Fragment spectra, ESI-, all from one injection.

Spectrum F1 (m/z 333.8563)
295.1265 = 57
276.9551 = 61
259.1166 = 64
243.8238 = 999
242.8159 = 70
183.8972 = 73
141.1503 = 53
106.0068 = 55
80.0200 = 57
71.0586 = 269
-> Reads as inorganic or metal-containing ion. Retention time: 8.9 min. Energy setting: 21.5.

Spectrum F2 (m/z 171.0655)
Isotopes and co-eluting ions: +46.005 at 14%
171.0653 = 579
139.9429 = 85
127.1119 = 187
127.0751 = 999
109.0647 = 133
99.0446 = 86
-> Losses from the precursor: CO2 to 127.0751. No confident formula. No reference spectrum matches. Retention time: 9.1 min. Energy setting: 21.5.

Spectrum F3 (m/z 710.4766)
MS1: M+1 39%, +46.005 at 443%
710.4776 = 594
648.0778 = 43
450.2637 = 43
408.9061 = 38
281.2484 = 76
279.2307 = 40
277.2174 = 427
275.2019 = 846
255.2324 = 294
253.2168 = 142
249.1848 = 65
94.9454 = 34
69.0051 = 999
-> Composition C39H69NO8P-; not identified further. Likely class: Glycerophospholipids. Retention time: 11.6 min. Energy setting: 21.5.

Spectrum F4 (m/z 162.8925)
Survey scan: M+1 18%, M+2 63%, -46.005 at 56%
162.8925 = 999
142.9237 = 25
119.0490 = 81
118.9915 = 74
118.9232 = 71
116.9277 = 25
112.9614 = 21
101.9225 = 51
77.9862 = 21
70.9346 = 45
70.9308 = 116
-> Reads as inorganic or metal-containing ion. Retention time: 12.4 min. Energy setting: 21.5.

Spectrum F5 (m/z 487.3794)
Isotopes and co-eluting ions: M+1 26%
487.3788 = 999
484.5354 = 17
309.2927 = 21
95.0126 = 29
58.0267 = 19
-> Best ion formula, uncertain: C31H51O4-. Retention time: 11.9 min. Energy setting: 21.5.

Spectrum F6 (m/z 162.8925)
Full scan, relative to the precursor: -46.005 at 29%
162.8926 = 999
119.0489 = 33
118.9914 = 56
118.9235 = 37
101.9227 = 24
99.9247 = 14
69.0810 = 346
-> Reads as inorganic or metal-containing ion. This scan alone may not settle the call. Retention time: 17.4 min. Energy setting: 21.5.

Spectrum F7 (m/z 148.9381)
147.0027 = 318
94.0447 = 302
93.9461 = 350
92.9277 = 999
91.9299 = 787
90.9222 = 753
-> Reads as inorganic or metal-containing ion. The spectrum may be mixed. Retention time: 17.8 min. Energy setting: 21.5.

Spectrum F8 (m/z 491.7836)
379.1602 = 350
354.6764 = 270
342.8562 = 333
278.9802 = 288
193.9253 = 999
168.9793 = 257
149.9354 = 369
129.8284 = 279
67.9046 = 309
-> Reads as inorganic or metal-containing ion. Retention time: 5.5 min. Energy setting: 21.5.

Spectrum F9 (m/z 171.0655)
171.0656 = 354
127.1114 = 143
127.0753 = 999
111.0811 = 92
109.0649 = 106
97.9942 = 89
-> Losses from the precursor: CO2 to 127.0753. No confident formula. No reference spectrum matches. Retention time: 17.5 min. Energy setting: 21.5.

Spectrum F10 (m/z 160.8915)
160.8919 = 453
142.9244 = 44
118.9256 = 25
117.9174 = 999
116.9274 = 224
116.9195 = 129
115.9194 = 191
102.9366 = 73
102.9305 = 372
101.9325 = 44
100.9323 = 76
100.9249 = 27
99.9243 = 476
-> Reads as inorganic or metal-containing ion. The spectrum may be mixed. Retention time: 13.7 min. Energy setting: 21.5.

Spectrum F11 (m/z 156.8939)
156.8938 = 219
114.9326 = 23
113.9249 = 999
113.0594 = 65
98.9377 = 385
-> Reads as inorganic or metal-containing ion. The spectrum may be mixed. Retention time: 13.7 min. Energy setting: 21.5.

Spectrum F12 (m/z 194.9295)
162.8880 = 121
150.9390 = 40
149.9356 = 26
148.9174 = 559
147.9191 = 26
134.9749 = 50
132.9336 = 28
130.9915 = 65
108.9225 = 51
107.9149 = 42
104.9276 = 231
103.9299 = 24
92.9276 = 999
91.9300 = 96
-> Reads as inorganic or metal-containing ion. The spectrum may be mixed. Retention time: 16.6 min. Energy setting: 21.5.

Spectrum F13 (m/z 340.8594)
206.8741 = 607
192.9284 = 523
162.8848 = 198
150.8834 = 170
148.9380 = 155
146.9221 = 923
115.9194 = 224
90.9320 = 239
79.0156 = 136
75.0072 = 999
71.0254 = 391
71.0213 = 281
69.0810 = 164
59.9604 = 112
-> Reads as inorganic or metal-containing ion. The spectrum may be mixed. Retention time: 7.6 min. Energy setting: 21.5.

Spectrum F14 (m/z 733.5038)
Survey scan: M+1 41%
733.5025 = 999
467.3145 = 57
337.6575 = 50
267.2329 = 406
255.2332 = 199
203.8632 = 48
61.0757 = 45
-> Best ion formula, uncertain: C39H74O10P-. Retention time: 14.0 min. Energy setting: 21.5.

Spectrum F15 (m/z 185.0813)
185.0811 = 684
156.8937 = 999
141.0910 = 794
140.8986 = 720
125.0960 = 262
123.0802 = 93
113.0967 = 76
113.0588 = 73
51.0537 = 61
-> Losses from the precursor: CO2 to 141.0910. No confident formula. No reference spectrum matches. The spectrum may be mixed. Retention time: 15.2 min. Energy setting: 21.5.

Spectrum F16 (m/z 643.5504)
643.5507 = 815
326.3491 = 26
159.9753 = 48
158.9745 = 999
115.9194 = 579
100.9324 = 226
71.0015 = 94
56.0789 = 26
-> Reads as inorganic or metal-containing ion. The spectrum may be mixed. Retention time: 16.8 min. Energy setting: 21.5.

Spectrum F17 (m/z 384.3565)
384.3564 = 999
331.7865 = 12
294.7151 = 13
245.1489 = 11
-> Best ion formula, uncertain: C24H47O3-. The selected precursor is its M+1 isotope peak. Retention time: 12.8 min. Energy setting: 21.5.

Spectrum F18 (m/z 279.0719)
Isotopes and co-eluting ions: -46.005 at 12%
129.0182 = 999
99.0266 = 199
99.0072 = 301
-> Losses from the precursor: C6H12O6 to 99.0072. Best ion formula, uncertain: C10H15O9-. This scan alone may not settle the call. Retention time: 7.3 min. Energy setting: 21.5.

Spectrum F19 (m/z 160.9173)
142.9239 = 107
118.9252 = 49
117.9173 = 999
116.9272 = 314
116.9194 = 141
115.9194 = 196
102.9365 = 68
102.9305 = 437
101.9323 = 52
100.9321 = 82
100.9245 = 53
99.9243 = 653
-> Reads as inorganic or metal-containing ion. The spectrum may be mixed. Retention time: 7.1 min. Energy setting: 21.5.

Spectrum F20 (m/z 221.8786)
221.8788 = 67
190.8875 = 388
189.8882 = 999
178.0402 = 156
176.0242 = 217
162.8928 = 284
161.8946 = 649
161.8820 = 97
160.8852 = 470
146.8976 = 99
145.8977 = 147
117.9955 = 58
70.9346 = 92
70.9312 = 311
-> Reads as inorganic or metal-containing ion. Retention time: 17.4 min. Energy setting: 21.5.

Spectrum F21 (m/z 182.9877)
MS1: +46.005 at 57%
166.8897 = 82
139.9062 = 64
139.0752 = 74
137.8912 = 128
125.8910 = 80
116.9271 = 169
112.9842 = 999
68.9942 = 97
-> Reads as inorganic or metal-containing ion. This scan alone may not settle the call. Retention time: 6.0 min. Energy setting: 21.5.

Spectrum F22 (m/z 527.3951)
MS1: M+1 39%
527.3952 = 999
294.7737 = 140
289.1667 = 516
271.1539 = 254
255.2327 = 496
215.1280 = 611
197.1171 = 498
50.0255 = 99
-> Assigned ions: 255.2327 C16H31O2-, 215.1280 C11H19O4-. Composition C30H55O7-; not identified further. Retention time: 8.2 min. Energy setting: 21.5.

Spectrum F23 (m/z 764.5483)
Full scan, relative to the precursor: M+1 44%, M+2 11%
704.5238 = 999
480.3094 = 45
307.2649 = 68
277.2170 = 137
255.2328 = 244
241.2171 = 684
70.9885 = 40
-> Ion C40H79NO10P-, likely [M+HCOO]- of C39H78NO8P; structure open. Likely class: Glycerophospholipids. Retention time: 13.8 min. Energy setting: 21.5.

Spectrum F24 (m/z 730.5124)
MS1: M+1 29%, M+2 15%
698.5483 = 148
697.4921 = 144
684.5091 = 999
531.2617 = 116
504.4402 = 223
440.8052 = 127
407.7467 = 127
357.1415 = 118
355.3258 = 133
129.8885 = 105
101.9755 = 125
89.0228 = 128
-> Composition C39H72NO11-; not identified further. This scan alone may not settle the call. Retention time: 10.2 min. Energy setting: 21.5.

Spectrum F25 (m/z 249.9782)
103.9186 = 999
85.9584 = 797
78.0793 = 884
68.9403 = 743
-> Reads as inorganic or metal-containing ion. The spectrum may be mixed. Retention time: 15.6 min. Energy setting: 21.5.

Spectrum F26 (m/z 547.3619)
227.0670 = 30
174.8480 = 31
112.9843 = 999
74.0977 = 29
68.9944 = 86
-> Composition C30H50F3O5-; not identified further. Another ion of the same compound would help confirm this. Retention time: 17.1 min. Energy setting: 21.5.

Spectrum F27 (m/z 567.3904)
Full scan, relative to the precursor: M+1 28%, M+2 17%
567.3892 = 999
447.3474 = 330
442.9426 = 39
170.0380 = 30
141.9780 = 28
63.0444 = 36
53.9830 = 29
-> Ranked ion formulas (unconfirmed): C26H56N4O7P- 0.20. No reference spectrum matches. Retention time: 10.9 min. Energy setting: 21.5.

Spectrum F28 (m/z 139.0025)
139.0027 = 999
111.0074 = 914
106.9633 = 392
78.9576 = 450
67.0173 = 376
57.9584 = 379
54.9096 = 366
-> Reads as inorganic or metal-containing ion. Retention time: 7.8 min. Energy setting: 21.5.

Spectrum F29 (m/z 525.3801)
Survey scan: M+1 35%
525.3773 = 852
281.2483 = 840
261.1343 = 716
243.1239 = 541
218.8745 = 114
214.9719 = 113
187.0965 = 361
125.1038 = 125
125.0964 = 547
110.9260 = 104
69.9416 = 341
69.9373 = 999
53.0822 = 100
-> Best ion formula, uncertain: C30H53O7-. This spectrum alone may not be enough to confirm it. Retention time: 7.5 min. Energy setting: 21.5.

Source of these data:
Source: Solanum lycopersicum
MS platform: Thermo Q Exactive Plus Orbitrap
Method: C30 reversed phase, negative mode
Strain: Moneymaker
Material: roots
Extract: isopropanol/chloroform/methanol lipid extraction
Treatment: hypoxia (48 h waterlogging)
Run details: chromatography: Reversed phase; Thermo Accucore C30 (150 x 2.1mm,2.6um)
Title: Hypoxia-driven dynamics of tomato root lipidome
